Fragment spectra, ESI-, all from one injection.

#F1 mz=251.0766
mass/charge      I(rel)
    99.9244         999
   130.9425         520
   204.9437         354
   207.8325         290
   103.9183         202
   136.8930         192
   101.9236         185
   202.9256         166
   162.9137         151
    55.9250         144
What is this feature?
Likely inorganic or metal-containing ion. This scan alone may not settle the call. (p = 0.78) The spectrum may be mixed. Retention 1.5 min. Collision energy 40.

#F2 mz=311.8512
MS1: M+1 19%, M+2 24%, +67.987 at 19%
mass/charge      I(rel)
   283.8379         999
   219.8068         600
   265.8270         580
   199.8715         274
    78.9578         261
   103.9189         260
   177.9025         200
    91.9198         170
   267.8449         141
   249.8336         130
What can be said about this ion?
Likely inorganic or metal-containing ion. (p = 0.80). Retention 1.5 min. Collision energy 40.

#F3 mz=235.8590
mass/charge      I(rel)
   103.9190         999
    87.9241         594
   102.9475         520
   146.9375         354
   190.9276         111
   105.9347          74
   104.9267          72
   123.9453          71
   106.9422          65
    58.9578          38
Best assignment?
Likely inorganic or metal-containing ion. (p = 0.80) The spectrum may be mixed. Retention 1.5 min. Collision energy 40.

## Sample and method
Organism or sample type: Edwardsiella tarda
Acquired on: Agilent 6470A
Strain: ATCC 15947
Material: Bacterial cells
Time: 5 h
Treatment: exogenous L-arginine
Medium: M9 minimal medium
Sample: sample source: Wild-type
Data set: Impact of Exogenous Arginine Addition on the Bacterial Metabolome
